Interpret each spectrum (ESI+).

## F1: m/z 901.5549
339.289 100 C21H39O3+
169.026 97 C4H10O5P+
433.270 30 C22H42O6P+
340.292 28
341.297 11
473.267 11
187.038 10
113.000 10 CH6O4P+
170.031 10
337.270 7
265.251 6 C18H33O+
434.271 6
447.254 5
495.240 5
475.231 4
448.252 4
247.239 3
463.230 3
243.143 3
129.107 3
474.271 3
490.227 3
Which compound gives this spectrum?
Tentative composition C44H87O14P2+. This ion alone may not settle the call. Confidence 0.76. Elutes at 10.7 min.

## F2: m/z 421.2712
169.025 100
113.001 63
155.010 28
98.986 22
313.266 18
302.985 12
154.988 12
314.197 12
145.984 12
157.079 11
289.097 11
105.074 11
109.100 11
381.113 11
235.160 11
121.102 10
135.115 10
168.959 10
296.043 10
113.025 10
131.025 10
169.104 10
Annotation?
Small ions: 121.102 C9H13+, 113.025 C5H5O3+. Elutes at 10.7 min.

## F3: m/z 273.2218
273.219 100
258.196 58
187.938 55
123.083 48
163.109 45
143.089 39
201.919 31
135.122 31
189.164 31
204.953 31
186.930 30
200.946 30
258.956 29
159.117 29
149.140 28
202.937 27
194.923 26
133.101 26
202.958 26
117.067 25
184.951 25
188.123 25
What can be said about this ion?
Tentative composition C19H29O+. Some main peaks are unassigned, so the spectrum may be mixed. Elutes at 10.7 min.

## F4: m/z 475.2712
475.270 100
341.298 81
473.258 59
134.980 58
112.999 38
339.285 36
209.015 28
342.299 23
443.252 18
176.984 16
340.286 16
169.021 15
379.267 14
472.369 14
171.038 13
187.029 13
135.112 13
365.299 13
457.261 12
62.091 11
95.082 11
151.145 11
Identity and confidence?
Neutral losses: H2O to 457.261. Small ions: 135.112 C5H15N2O2+. Elutes at 11.0 min.

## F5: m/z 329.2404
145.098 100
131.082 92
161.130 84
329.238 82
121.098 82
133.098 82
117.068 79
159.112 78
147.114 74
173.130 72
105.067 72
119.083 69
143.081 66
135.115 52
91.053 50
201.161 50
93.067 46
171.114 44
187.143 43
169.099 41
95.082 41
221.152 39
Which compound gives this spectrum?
Tentative formulas, best first: C17H33N2O4+ 0.11. Elutes at 11.0 min.

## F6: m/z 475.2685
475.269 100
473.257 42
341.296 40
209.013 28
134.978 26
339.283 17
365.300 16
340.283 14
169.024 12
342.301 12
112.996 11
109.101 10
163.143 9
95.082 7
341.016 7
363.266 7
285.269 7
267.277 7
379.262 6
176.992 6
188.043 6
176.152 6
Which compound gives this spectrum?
Small ions: 169.024 C6H5N2O4+, 163.143 C7H19N2O2+. Elutes at 11.1 min.

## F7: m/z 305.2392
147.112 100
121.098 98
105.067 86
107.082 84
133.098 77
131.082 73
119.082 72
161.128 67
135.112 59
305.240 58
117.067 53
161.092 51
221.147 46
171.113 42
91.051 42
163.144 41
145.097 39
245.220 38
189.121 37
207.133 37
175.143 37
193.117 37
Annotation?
Neutral losses: C2H4O2 to 245.220. Elutes at 11.1 min.

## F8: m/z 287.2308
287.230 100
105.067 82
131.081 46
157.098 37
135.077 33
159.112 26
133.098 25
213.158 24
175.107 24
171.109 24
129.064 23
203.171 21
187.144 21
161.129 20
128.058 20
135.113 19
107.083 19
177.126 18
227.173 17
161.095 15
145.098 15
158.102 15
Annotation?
Tentative formulas, best first: C15H31N2O3+ 0.80. If right, neutral C15H30N2O3, [M+H]+. Under C15H31N2O3+: fragments: 187.144 C9H19N2O2+, 175.107 C7H15N2O3+, 161.129 C7H17N2O2+, 159.112 C7H15N2O2+, 157.098 C7H13N2O2+, 145.098 C6H13N2O2+, 135.113 C5H15N2O2+, 135.077 C4H11N2O3+, 133.098 C5H13N2O2+, 131.081 C5H11N2O2+, 105.067 C3H9N2O2+. Elutes at 11.2 min.

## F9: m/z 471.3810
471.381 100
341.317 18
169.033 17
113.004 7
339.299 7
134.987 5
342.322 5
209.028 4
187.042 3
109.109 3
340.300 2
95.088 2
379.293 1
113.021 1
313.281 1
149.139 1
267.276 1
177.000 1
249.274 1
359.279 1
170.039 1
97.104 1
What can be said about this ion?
Small ions: 149.139 C5H17N4O+. Elutes at 11.2 min.

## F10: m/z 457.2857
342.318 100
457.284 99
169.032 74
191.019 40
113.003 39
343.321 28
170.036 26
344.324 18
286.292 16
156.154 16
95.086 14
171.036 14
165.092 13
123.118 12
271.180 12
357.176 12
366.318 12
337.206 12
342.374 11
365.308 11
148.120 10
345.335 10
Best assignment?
Tentative composition C28H42O3P+. This ion alone may not settle the call. Some main peaks are unassigned, so the spectrum may be mixed. Elutes at 11.3 min.

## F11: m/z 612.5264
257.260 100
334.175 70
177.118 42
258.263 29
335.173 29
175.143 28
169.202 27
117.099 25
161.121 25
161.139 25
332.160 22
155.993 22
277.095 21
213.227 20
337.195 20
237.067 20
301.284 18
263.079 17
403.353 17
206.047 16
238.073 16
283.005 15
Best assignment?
Small ions: 161.139 C6H17N4O+. Elutes at 11.3 min.

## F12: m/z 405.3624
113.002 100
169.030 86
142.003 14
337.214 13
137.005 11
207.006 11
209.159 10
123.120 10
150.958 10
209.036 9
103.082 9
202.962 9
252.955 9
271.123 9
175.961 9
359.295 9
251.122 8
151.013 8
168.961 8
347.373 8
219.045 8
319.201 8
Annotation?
Unassigned. Elutes at 11.4 min.

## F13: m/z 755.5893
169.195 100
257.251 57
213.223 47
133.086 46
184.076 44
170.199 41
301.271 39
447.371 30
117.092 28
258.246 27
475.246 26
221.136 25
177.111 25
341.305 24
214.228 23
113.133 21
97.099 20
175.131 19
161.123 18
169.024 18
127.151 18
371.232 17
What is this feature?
Small ions: 169.195 C12H25+, 117.092 C6H13O2+, 113.133 C8H17+. Elutes at 11.9 min.

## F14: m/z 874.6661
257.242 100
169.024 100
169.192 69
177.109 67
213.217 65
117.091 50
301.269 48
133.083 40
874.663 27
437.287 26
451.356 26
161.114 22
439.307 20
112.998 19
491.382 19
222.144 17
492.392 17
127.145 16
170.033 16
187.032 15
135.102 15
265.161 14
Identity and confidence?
Small ions: 169.024 C6H5N2O4+, 135.102 C6H15O3+. Elutes at 12.1 min.

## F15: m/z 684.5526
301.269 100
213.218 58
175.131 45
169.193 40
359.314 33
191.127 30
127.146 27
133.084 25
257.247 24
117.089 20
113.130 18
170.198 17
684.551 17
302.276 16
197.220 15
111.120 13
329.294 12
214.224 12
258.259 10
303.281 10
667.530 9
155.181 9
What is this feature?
Small ions: 155.181 C11H23+. Elutes at 12.1 min.

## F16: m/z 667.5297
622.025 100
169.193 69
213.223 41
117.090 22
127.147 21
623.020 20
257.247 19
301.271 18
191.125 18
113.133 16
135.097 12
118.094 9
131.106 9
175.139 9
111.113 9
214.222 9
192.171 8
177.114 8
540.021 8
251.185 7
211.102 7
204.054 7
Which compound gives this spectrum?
Small ions: 127.147 C9H19+, 113.133 C8H17+. Elutes at 12.1 min.

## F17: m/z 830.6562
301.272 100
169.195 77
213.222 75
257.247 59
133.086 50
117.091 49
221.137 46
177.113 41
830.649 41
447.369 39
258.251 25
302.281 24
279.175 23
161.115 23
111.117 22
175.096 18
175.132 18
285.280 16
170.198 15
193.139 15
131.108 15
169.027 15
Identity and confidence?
Small ions: 169.195 C12H25+, 131.108 C7H15O2+, 111.117 C8H15+. Elutes at 12.2 min.

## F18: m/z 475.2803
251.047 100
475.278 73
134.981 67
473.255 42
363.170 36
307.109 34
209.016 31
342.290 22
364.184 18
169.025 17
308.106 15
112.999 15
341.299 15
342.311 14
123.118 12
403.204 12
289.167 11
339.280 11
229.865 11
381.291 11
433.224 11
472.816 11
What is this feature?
Small ions: 123.118 C9H15+. Elutes at 12.3 min.

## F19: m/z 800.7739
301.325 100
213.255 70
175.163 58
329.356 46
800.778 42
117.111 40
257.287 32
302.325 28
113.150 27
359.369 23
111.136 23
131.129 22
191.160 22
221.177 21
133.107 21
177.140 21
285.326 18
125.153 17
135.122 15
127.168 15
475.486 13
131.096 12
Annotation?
Small ions: 131.129 C5H15N4+. Elutes at 12.7 min.

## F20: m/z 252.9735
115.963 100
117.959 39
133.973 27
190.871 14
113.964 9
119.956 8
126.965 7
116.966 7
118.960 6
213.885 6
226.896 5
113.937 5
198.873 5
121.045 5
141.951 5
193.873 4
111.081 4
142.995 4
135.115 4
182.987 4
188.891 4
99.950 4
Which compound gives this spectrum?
Reads as inorganic or metal-containing ion. Confidence 0.80. Elutes at 16.4 min.

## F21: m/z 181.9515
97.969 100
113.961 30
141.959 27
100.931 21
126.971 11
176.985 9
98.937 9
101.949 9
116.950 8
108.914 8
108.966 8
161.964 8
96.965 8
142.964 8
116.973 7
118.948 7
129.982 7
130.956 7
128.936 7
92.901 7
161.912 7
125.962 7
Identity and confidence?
Reads as inorganic or metal-containing ion. A better scan would help confirm this. Confidence 0.77. Elutes at 16.6 min.

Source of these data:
Source: Homo sapiens
MS platform: maXis
Preparation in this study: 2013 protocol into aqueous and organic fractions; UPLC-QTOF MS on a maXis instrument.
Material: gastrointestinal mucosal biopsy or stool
Method: aqueous extract, maXis
Data set: Human dataset
MassIVE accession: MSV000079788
